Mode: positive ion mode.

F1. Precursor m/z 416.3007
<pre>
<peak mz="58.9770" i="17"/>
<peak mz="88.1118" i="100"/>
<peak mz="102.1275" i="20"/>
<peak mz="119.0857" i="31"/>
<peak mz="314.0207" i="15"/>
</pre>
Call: Tentative formulas, best first: C22H42NO6+ 0.74. Under C22H42NO6+: fragment formulas: 119.0857 C9H11+, 102.1275 C6H16N+, 88.1118 C5H14N+. The spectrum may be mixed. Eluted at 1221 s. CE 30.

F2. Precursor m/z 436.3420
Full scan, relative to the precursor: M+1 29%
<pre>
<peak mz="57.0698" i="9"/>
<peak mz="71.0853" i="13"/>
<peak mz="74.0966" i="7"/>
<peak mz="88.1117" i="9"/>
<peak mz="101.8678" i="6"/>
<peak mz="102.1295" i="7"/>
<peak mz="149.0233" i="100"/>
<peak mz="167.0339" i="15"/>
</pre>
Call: Ion C26H46NO4+, likely [M+NH4]+ of C26H42O4; structure open. Class: Benzene and substituted derivatives. Eluted at 1222 s. CE 30.
Ranked candidates for C26H42O4 [M+NH4]+: 11% Dinonyl phthalate, CCCCCCCCCOC(=O)c1ccccc1C(=O)OCCCCCCCCC; 5% Octyl decyl phthalate, CCCCCCCCCCOC(=O)c1ccccc1C(=O)OCCCCCCCC; 4% 1-O-heptyl 2-O-undecyl benzene-1,2-dicarboxylate, CCCCCCCCCCCOC(=O)c1ccccc1C(=O)OCCCCCCC; 3% bis(2-ethylheptyl) benzene-1,2-dicarboxylate, CCCCCC(CC)COC(=O)c1ccccc1C(=O)OCC(CC)CCCCC; 77% something else
Peak assignments: 167.0339 = C8H7O4+; 149.0233 = C8H5O3+; 71.0853 = C5H11+; 57.0698 = C4H9+

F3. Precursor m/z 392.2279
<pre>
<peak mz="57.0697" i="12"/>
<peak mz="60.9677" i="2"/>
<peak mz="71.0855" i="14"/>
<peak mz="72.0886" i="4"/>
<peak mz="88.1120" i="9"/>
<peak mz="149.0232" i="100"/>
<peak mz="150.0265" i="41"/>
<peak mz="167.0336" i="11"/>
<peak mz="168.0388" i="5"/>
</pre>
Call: Tentative composition C18H34NO8+. This spectrum alone may not be enough to confirm it. The spectrum may be mixed. Eluted at 1223 s. CE 30.
Peak assignments: 167.0336 = C8H7O4+; 149.0232 = C8H5O3+; 71.0855 = C5H11+; 57.0697 = C4H9+

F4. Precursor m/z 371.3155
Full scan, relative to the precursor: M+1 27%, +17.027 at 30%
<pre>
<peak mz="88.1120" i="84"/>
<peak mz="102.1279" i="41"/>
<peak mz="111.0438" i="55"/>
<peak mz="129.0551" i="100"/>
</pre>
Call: Tentative composition C22H43O4+. Eluted at 1223 s. CE 30.
Peak assignments: 129.0551 = C6H9O3+; 111.0438 = C6H7O2+

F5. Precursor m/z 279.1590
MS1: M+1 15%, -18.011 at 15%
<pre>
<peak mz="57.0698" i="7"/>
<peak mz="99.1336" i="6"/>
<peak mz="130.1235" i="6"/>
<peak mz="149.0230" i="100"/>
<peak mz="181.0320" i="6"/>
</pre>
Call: Ion C16H23O4+, likely [M+H]+ of C16H22O4; structure open. Class: Benzene and substituted derivatives. Eluted at 1224 s. CE 30.
Ranked candidates for C16H22O4 [M+H]+: 26% Dibutyl phthalate, CCCCOC(=O)c1ccccc1C(=O)OCCCC; 15% Diisobutyl phthalate, CC(C)COC(=O)c1ccccc1C(=O)OCC(C)C; 4% MEHP, CCCCC(CC)COC(=O)c1ccccc1C(=O)O; 3% Octyl hydrogen phthalate, CCCCCCCCOC(=O)c1ccccc1C(=O)O; 52% something else
Peak assignments: 149.0230 = C8H5O3+ loss of C8H18O; 57.0698 = C4H9+

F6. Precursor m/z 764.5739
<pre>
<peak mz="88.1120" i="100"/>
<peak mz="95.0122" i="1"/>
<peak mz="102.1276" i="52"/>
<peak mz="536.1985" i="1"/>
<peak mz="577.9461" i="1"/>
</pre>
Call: Low-mass fragments fit 102.1276 C6H16N+, 88.1120 C5H14N+. The spectrum may be mixed. Eluted at 1224 s. CE 30.

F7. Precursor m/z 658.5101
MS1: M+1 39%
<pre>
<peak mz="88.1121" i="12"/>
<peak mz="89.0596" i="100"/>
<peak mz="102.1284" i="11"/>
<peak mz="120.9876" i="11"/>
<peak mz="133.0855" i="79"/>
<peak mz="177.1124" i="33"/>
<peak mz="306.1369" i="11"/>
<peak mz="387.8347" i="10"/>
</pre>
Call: Ion C33H72NO11+, likely [M+NH4]+ of C33H68O11; structure open. Class: Organooxygen compounds. Eluted at 1224 s. CE 30.
Ranked candidates for C33H68O11 [M+NH4]+: 23% C13-Alcohol-10-ethoxylate, CCCCCCCCCCCCCOCCOCCOCCOCCOCCOCCOCCOCCOCCOCCO; 20% CCCCCCCCCCCC(C)OCCOCCOCCOCCOCCOCCOCCOCCOCCOCCO; 5% CC(C)CCCCCCCCCCOCCOCCOCCOCCOCCOCCOCCOCCOCCOCCO; 52% something else
Peak assignments: 177.1124 = C8H17O4+; 133.0855 = C6H13O3+; 89.0596 = C4H9O2+

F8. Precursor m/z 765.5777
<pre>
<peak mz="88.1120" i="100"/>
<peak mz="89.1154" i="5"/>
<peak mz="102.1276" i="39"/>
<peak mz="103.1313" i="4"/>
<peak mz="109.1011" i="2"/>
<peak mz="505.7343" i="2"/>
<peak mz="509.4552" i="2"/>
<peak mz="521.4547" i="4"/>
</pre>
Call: Low-mass fragments fit 102.1276 C6H16N+, 88.1120 C5H14N+. The spectrum may be mixed. Eluted at 1224 s. CE 30.

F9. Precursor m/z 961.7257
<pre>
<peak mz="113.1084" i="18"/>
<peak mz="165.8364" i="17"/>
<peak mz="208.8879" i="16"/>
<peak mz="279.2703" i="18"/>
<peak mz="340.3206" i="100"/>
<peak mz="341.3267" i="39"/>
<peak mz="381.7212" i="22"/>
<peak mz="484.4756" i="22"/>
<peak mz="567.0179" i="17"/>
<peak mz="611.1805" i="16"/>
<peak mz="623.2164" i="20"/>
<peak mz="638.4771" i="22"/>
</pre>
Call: The ion is C62H98NaO6+. Another ion of the same compound would help confirm this. Some main peaks are unassigned, so the spectrum may be mixed. The spectrum may be mixed. Eluted at 1224 s. CE 30.

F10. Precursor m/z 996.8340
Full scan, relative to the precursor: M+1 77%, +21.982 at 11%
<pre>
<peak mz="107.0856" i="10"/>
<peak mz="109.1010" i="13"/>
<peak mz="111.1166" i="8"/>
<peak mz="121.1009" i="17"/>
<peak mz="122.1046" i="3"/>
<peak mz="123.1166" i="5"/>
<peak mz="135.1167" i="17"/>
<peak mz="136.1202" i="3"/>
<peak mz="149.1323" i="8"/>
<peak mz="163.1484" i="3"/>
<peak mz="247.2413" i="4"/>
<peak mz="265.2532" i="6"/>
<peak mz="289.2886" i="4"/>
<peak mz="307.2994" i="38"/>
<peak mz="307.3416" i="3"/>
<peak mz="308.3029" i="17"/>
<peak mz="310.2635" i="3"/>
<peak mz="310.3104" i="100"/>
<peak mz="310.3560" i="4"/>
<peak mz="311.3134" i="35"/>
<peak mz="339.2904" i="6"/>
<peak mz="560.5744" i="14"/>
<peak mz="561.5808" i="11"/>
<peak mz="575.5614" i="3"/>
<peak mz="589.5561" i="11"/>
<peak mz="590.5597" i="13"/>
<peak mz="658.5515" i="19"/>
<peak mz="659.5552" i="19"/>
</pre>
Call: Tentatively CCCCCCC=CCCCCCCCC(=O)OC(COCCCCCCCCCCC=CCCCCCCCC)COP(=O)(O)OCCNC(=O)CCCCCCCCCCCCCCCCC or a related isomer (C59H114NO8P, [M+H]+). Class: Glycerophospholipids. Eluted at 1224 s. CE 30.
Peak assignments: 658.5515 = C38H77NO5P+; 589.5561 = C39H73O3+; 560.5744 = C38H74NO+; 310.3104 = C20H40NO+; 307.2994 = C21H39O+; 265.2532 = C18H33O+; 149.1323 = C11H17+; 135.1167 = C10H15+; 123.1166 = C9H15+; 121.1009 = C9H13+; 111.1166 = C8H15+; 109.1010 = C8H13+; 107.0856 = C8H11+

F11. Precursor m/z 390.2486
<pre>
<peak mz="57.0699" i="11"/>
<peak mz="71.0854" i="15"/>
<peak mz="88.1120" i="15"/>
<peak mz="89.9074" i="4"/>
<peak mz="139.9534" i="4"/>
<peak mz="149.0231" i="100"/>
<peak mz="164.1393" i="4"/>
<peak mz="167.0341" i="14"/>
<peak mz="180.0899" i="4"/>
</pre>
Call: Low-mass fragments fit 88.1120 C5H14N+, 71.0854 C5H11+, 57.0699 C4H9+. The spectrum may be mixed. Eluted at 1224 s. CE 30.

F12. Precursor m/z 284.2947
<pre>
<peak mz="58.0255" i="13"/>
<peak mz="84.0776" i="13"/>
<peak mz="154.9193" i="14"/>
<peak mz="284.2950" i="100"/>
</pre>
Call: Tentative composition C18H38NO+. Eluted at 1224 s. CE 30.

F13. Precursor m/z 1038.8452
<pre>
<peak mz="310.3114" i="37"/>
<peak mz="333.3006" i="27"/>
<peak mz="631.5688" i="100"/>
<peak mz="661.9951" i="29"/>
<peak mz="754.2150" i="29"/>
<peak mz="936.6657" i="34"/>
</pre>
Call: Tentative composition C66H113NNaO6+. Another ion of the same compound would help confirm this. Eluted at 1224 s. CE 30.

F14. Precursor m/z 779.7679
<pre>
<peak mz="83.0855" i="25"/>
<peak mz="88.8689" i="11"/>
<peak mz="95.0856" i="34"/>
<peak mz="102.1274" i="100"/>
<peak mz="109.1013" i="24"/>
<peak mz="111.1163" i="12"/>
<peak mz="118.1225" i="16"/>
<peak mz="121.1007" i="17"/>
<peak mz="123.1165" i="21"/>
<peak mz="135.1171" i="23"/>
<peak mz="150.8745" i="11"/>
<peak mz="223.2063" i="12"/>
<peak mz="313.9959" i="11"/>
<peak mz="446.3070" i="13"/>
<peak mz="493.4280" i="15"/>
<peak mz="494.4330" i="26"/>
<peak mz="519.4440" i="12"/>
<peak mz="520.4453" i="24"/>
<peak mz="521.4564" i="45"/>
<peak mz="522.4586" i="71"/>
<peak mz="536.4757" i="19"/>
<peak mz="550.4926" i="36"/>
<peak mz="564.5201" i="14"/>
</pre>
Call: Tentative composition C50H100NO4+. What was isolated is the M+1 isotope of that ion. The spectrum may be mixed. Eluted at 1225 s. CE 30.

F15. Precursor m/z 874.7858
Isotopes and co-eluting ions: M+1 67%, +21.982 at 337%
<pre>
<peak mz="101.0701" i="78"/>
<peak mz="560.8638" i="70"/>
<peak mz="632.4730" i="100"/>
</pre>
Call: Tentative composition C55H104NO6+. A better scan would help confirm this. Eluted at 1225 s. CE 30.

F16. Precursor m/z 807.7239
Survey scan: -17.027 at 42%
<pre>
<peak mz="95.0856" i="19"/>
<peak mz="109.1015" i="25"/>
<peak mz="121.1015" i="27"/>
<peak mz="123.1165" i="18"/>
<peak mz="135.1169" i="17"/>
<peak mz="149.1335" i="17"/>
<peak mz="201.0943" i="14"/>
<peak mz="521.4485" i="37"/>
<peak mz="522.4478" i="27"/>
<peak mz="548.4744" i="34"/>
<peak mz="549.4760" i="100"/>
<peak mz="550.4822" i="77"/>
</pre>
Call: Low-mass fragments fit 135.1169 C10H15+, 123.1165 C9H15+, 121.1015 C9H13+, 95.0856 C7H11+. Eluted at 1225 s. CE 30.

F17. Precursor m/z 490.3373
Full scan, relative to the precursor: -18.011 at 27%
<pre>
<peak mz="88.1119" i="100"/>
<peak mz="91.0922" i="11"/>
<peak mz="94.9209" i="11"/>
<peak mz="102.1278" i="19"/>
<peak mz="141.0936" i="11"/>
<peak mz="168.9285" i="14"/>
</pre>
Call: Tentative formulas, best first: C25H48NO8+ 0.31. Low-mass fragments fit 102.1278 C6H16N+, 88.1119 C5H14N+. Eluted at 1226 s. CE 30.

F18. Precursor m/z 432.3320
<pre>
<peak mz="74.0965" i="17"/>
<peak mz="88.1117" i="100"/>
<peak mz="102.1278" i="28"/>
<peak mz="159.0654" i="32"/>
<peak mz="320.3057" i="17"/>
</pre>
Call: Tentative composition C23H46NO6+. This spectrum alone may not be enough to confirm it. The spectrum may be mixed. Eluted at 1226 s. CE 30.
Peak assignments: 159.0654 = C7H11O4+

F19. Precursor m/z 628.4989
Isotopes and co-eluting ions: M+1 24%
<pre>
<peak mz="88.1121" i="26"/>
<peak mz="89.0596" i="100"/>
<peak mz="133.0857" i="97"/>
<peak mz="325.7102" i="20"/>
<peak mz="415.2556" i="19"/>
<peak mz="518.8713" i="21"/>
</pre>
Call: Tentative composition C32H70NO10+. Eluted at 1226 s. CE 30.
Peak assignments: 133.0857 = C6H13O3+; 89.0596 = C4H9O2+

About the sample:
Species: Caenorhabditis elegans
MS platform: Thermo Orbitrap ID-X Tribrid
Study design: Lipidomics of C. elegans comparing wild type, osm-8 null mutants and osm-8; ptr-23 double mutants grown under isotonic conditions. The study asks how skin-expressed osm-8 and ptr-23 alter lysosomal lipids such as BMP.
Material: whole worms (day 1 adults)
Method: positive mode lipidomics, C18
Genotype: osm-8(dr170) mutant
Medium: NGM plates with OP50, 51 mM NaCl
Time: day 1 adult
Data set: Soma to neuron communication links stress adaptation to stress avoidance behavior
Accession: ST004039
